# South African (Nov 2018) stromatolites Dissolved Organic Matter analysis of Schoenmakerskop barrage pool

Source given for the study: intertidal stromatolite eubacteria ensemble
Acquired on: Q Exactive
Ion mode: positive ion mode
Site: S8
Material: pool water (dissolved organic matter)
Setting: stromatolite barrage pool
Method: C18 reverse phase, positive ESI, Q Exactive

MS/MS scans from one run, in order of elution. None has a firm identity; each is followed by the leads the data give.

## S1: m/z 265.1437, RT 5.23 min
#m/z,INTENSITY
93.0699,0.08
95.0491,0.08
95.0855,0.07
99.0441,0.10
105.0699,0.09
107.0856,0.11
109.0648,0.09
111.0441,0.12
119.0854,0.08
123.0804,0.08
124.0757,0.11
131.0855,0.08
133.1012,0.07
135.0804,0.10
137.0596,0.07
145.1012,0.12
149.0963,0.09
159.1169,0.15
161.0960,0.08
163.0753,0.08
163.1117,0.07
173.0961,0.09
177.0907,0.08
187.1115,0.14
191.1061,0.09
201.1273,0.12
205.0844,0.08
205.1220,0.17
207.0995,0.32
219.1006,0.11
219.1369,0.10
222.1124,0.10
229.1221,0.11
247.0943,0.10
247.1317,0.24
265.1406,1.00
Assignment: Losses from the precursor: 2 H2O to 229.1221, C2H6O to 219.1006, C2H4O2 to 205.1220, CH2O2 + H2O to 201.1273. Low-mass fragments fit 163.1117 C11H15O+, 159.1169 C12H15+, 149.0963 C10H13O+, 145.1012 C11H13+, 137.0596 C8H9O2+, 135.0804 C9H11O+, 131.0855 C10H11+, 123.0804 C8H11O+, 119.0854 C9H11+, 111.0441 C6H7O2+, 109.0648 C7H9O+, 107.0856 C8H11+, 105.0699 C8H9+, 99.0441 C5H7O2+, 95.0855 C7H11+, 95.0491 C6H7O+, 93.0699 C7H9+.

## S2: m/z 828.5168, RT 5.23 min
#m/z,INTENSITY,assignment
86.0964,0.05,
87.0441,0.22,C4H7O2+
89.0598,1.00,C4H9O2+
131.0701,0.04,C6H11O3+
133.0859,0.55,
167.1058,0.03,
177.1121,0.20,C8H17O4+
211.1137,0.03,
219.0145,0.04,
500.3040,0.03,
669.1176,0.04,
Assignment: Tentatively OCCOCCOCCOCCOCCOCCOCCOCCOCCOCCOCCOCCOCCOCCOCCOCCOCCOCCO (C36H74O19, [M+NH4]+).
Structure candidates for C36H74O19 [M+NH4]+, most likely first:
- OCCOCCOCCOCCOCCOCCOCCOCCOCCOCCOCCOCCOCCOCCOCCOCCOCCOCCO, p=69%
- something else, p=31%

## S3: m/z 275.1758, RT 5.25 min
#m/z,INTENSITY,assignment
93.0699,0.01,
95.0493,0.01,
95.0855,0.02,C7H11+ loss of C9H12N2O2
99.0440,0.01,
105.0700,0.02,C8H9+ loss of C8H14N2O2
108.0808,0.01,
119.0857,0.02,C9H11+ loss of C7H12N2O2
125.0597,0.01,
133.1011,0.02,
136.0756,0.04,C8H10NO+ loss of C8H13NO
145.1012,0.02,C11H13+ loss of C5H10N2O2
147.1167,0.02,C11H15+ loss of C5H8N2O2
152.0706,0.02,C8H10NO2+ loss of C8H13N
154.0863,0.03,C8H12NO2+ loss of C8H11N
155.1066,0.01,
157.1012,0.01,
173.0955,0.02,C12H13O+ loss of C4H10N2O
187.1237,0.10,C12H15N2+ loss of C4H8O2
188.1307,0.03,
194.1257,0.02,
204.1004,0.02,
215.0678,0.01,
215.1071,0.02,C14H15O2+ loss of C2H8N2
222.1210,0.05,
229.0976,0.02,
229.1230,0.02,C15H17O2+ loss of CH6N2
229.1707,0.06,C15H21N2+ loss of CH2O2
230.1173,0.02,C14H16NO2+ loss of C2H7N
240.1310,0.03,
243.1133,0.02,
257.0906,0.03,
257.1246,0.02,
257.1651,0.39,C16H21N2O+ loss of H2O
258.1132,0.02,
258.1425,0.02,
275.1754,1.00,C16H23N2O2+ (precursor)
Assignment: C16H23N2O2+; most likely C16H22N2O2 as [M+H]+. No structure assigned.
Structure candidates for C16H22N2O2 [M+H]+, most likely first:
- CC(C)(Cc1nc2ccc(C(C)(C)C)cc2[nH]1)C(=O)O, p=28%
- CC(C)c1ccc2c(c1)nc(CC(C)(C)C(=O)O)n2C, p=3%
- something else, p=69%

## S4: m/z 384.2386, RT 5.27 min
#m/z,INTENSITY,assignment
89.0598,0.20,C4H9O2+
95.0856,0.38,C7H11+
103.0754,0.28,C5H11O2+
107.0856,0.28,C8H11+
109.0648,0.85,C7H9O+
111.0441,0.32,C6H7O2+
120.0808,0.23,
121.1011,0.19,
123.0804,0.26,C8H11O+
135.0804,0.21,C9H11O+
138.0912,0.24,
145.1012,0.20,C11H13+
149.0960,0.17,C10H13O+
151.0754,0.36,C9H11O2+
161.0961,0.26,C11H13O+
163.1118,1.00,C11H15O+
169.0862,0.27,C9H13O3+
175.1117,0.23,C12H15O+
180.1383,0.42,C11H18NO+
187.0962,0.31,C9H15O4+ loss of C11H19NO2
191.1049,0.27,
201.1275,0.17,C14H17O+ loss of C6H17NO5
203.1431,0.21,C14H19O+ loss of C6H15NO5
243.1751,0.22,C17H23O+ loss of C3H11NO5
253.1590,0.21,C18H21O+ loss of C2H13NO5
271.1693,0.42,C18H23O2+ loss of C2H11NO4
288.1958,0.41,C18H26NO2+ loss of C2H8O4
289.1796,0.40,C18H25O3+ loss of C2H9NO3
297.1908,0.23,
303.1589,0.21,C18H23O4+ loss of C2H11NO2
321.1332,0.26,
331.1541,0.25,
349.1277,0.33,
349.1652,0.35,
367.1383,0.26,
367.1754,0.18,
Assignment: Tentative composition C20H34NO6+.

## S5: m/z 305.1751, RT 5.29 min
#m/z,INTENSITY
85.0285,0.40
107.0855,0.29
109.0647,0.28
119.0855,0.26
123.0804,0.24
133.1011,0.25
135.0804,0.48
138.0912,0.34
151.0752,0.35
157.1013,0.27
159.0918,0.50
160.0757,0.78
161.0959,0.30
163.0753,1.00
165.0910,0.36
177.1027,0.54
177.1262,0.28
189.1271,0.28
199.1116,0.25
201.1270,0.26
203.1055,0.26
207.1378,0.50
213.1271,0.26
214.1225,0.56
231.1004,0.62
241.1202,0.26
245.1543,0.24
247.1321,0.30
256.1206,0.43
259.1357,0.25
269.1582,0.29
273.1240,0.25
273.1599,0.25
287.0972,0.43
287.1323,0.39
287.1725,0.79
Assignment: Losses from the precursor: C2H4O2 to 245.1543. Low-mass fragments fit 165.0910 C10H13O2+, 159.0918 C10H11N2+, 157.1013 C12H13+, 138.0912 C8H12NO+, 135.0804 C9H11O+, 123.0804 C8H11O+, 119.0855 C9H11+, 109.0647 C7H9O+, 107.0855 C8H11+, 85.0285 C4H5O2+.

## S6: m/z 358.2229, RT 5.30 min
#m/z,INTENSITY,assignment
85.0285,0.17,C4H5O2+
86.0965,1.00,
93.0699,0.07,C7H9+
95.0492,0.09,C6H7O+
97.0648,0.07,C6H9O+
99.0441,0.09,C5H7O2+
107.0855,0.06,C8H11+
109.0648,0.09,C7H9O+
119.0857,0.10,C9H11+
123.0802,0.07,C8H11O+
133.1012,0.13,
135.0803,0.07,C9H11O+
137.0961,0.06,C9H13O+
138.1277,0.10,
151.0757,0.06,C9H11O2+
151.1117,0.11,C10H15O+
161.0962,0.10,C11H13O+ loss of C7H19NO5
165.0908,0.06,C10H13O2+ loss of C8H19NO4
179.1063,0.12,C11H15O2+ loss of C7H17NO4
199.1804,0.50,
227.1756,0.17,
245.1859,0.08,
255.1129,0.07,
259.1325,0.07,C16H19O3+ loss of C2H13NO3
277.1431,0.08,C16H21O4+ loss of C2H11NO2
287.1643,0.07,C18H23O3+ loss of H9NO3
295.1541,0.06,C16H23O5+ loss of C2H9NO
305.1380,0.11,
305.1746,0.13,C18H25O4+ loss of 2 H2O + NH3
323.1124,0.08,
323.1484,0.19,
323.1858,0.10,C18H27O5+ loss of H2O + NH3
326.1864,0.53,
340.1193,0.10,
340.1581,0.11,
341.1573,0.08,
Assignment: Tentative composition C18H32NO6+. This scan alone may not settle the call.

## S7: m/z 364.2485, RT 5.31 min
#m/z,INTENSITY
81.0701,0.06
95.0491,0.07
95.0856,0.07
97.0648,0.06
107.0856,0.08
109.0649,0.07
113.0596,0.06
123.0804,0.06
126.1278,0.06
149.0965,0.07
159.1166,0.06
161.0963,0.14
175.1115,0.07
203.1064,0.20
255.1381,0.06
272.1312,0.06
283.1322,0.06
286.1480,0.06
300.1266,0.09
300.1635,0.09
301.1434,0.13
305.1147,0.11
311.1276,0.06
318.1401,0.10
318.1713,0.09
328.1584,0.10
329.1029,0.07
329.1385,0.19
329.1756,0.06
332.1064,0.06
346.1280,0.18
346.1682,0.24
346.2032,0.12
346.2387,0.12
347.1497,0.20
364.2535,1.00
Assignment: Losses from the precursor: H2O to 346.2387. Low-mass fragments fit 159.1166 C12H15+, 149.0965 C10H13O+, 126.1278 C8H16N+, 123.0804 C8H11O+, 113.0596 C6H9O2+, 109.0649 C7H9O+, 107.0856 C8H11+, 97.0648 C6H9O+, 95.0856 C7H11+, 95.0491 C6H7O+, 81.0701 C6H9+.

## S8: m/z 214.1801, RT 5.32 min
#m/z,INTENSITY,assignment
84.0445,0.06,C4H6NO+ loss of C8H18O
94.0651,0.04,
102.0550,0.05,C4H8NO2+ loss of C8H16
116.0706,1.00,C5H10NO2+ loss of C7H14
124.0757,0.08,
150.0909,0.10,
182.1175,0.15,
214.1801,0.17,C12H24NO2+ (precursor)
Assignment: Tentatively 1-heptan-2-ylpyrrolidine-2-carboxylic acid, CCCCCC(C)N1CCCC1C(=O)O (C12H23NO2, [M+H]+).
Structure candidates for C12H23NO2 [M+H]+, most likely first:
- 1-heptan-2-ylpyrrolidine-2-carboxylic acid, CCCCCC(C)N1CCCC1C(=O)O, p=56%
- something else, p=44%

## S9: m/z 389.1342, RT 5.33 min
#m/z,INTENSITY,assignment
93.0699,0.05,C7H9+
95.0492,0.06,C6H7O+
109.0649,0.07,C7H9O+
123.0809,0.04,C8H11O+
135.0804,0.06,C9H11O+
147.0809,0.05,C10H11O+
173.0956,0.05,C12H13O+
220.0582,0.20,
227.0815,0.07,C13H11N2O2+ loss of C6H10O5
237.1282,0.05,C17H17O+ loss of C2H4N2O6
241.0968,0.12,C14H13N2O2+ loss of C5H8O5
245.1300,0.07,
255.1123,0.19,C15H15N2O2+ loss of C4H6O5
269.0914,0.08,C15H13N2O3+ loss of C4H8O4
273.1227,0.07,C15H17N2O3+ loss of C4H4O4
279.1377,0.05,
283.1076,0.46,C16H15N2O3+ loss of C3H6O4
283.1345,0.05,
295.1074,0.08,C17H15N2O3+ loss of C2H6O4
297.1490,0.06,
301.1172,0.08,C16H17N2O4+ loss of C3H4O3
307.1333,0.05,
311.1014,0.34,
313.1186,0.10,C17H17N2O4+ loss of C2H4O3
325.1091,0.05,
325.1445,0.09,
325.1813,0.05,
329.1129,1.00,C17H17N2O5+ loss of C2H4O2
339.0957,0.06,
343.1555,0.09,
353.1365,0.07,
353.1773,0.06,
357.1079,0.63,C18H17N2O6+ loss of CH4O
371.1161,0.06,
371.1539,0.14,
371.1988,0.07,
Assignment: Tentative composition C19H21N2O7+.

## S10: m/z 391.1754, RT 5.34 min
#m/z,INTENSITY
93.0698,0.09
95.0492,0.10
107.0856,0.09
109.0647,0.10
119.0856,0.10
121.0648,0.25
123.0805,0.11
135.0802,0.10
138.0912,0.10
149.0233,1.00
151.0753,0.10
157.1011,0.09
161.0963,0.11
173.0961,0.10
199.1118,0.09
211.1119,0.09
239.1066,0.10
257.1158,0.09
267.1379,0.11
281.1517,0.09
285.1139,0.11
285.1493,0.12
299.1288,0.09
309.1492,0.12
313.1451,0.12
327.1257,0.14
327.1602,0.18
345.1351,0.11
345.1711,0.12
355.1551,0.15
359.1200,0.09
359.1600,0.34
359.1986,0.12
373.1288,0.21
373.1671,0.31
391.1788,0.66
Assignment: Losses from the precursor: 2 H2O to 355.1551, CH2O2 + H2O to 327.1602. Low-mass fragments fit 157.1011 C12H13+, 151.0753 C9H11O2+, 138.0912 C8H12NO+, 135.0802 C9H11O+, 123.0805 C8H11O+, 121.0648 C8H9O+, 119.0856 C9H11+, 109.0647 C7H9O+, 107.0856 C8H11+, 95.0492 C6H7O+, 93.0698 C7H9+.

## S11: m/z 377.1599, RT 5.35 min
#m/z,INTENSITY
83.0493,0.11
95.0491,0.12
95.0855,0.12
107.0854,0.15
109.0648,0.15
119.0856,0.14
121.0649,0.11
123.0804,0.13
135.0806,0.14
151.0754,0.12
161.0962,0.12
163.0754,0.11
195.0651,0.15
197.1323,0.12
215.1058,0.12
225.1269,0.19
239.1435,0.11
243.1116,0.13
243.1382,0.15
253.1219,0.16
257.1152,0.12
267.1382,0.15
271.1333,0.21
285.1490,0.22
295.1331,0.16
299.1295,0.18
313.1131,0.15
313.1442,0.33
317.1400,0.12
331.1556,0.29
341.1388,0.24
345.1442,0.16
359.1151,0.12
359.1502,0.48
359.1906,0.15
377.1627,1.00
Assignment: Losses from the precursor: H2O to 359.1502, 2 H2O to 341.1388, CH2O2 + H2O to 313.1442, C6H10O5 to 215.1058. Low-mass fragments fit 151.0754 C9H11O2+, 135.0806 C9H11O+, 123.0804 C8H11O+, 121.0649 C8H9O+, 119.0856 C9H11+, 109.0648 C7H9O+, 107.0854 C8H11+, 95.0855 C7H11+, 95.0491 C6H7O+, 83.0493 C5H7O+.

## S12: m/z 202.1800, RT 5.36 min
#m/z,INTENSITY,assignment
90.0549,0.25,C3H8NO2+ loss of C8H16
142.1590,0.44,C9H20N+ loss of C2H4O2
202.1799,1.00,C11H24NO2+ (precursor)
Assignment: C11H24NO2+; most likely C11H23NO2 as [M+H]+. No structure assigned.

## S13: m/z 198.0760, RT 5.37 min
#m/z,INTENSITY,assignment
86.0601,0.07,C4H8NO+ loss of C5H4O3
86.0966,0.05,
91.0541,0.03,
92.0494,0.05,C6H6N+ loss of C3H6O4
107.0856,0.03,
108.0888,0.08,
109.1013,0.05,
110.1045,0.11,
114.0549,0.06,C5H8NO2+ loss of C4H4O2
120.0443,0.07,C7H6NO+ loss of C2H6O3
124.0753,0.03,
126.0994,0.06,
138.0549,0.04,C7H8NO2+ loss of C2H4O2
138.0909,0.04,
140.0787,0.03,
142.0498,0.03,
152.0706,1.00,C8H10NO2+ loss of CH2O2
152.1057,0.08,
155.1065,0.10,
156.1101,0.43,
170.1167,0.04,
180.0651,0.05,C9H10NO3+ loss of H2O
180.1111,0.08,
180.1377,0.03,
181.0647,0.04,
198.0760,0.07,C9H12NO4+ (precursor)
Assignment: C9H12NO4+; most likely C9H11NO4 as [M+H]+. No structure assigned.

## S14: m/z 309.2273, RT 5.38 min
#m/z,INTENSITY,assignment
83.0493,0.10,C5H7O+
85.0649,0.12,C5H9O+
95.0491,0.10,C6H7O+
99.0441,0.10,C5H7O2+
105.0699,0.16,C8H9+
107.0491,0.12,C7H7O+
107.0856,0.11,C8H11+
109.0648,0.14,C7H9O+
117.0910,1.00,C6H13O2+ loss of C9H20O4
119.0854,0.09,C9H11+ loss of C6H22O6
121.1011,0.13,
123.0804,0.11,C8H11O+ loss of C7H22O5
127.0753,0.10,C7H11O2+ loss of C8H22O4
131.0856,0.10,C10H11+ loss of C5H22O6
133.1011,0.10,
136.1120,0.10,
149.0961,0.11,C10H13O+ loss of C5H20O5
167.1066,0.24,C10H15O2+ loss of C5H18O4
175.1117,0.10,
175.1329,0.19,C9H19O3+ loss of C6H14O3
195.1237,0.13,
203.1060,0.13,
217.1217,0.10,
221.1167,0.13,
231.1001,0.10,
245.1164,0.15,
249.1111,0.13,
249.9906,0.16,
263.0899,0.27,
263.1285,0.10,
267.0168,0.18,
273.1490,0.09,
278.1540,0.10,
291.0847,0.17,
291.1237,0.20,
291.1606,0.11,
Assignment: Tentative composition C15H33O6+.
Structure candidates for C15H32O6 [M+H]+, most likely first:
- PPG (5), CC(O)COC(C)COC(C)COC(C)COC(C)CO, p=10%
- something else, p=90%

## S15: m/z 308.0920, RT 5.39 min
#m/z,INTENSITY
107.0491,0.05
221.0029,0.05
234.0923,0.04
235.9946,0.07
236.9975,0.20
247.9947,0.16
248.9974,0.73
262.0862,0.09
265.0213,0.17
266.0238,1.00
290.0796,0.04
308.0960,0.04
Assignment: The ion is C18H14NO4+. This scan alone may not settle the call. Some main peaks are unassigned, so the spectrum may be mixed.
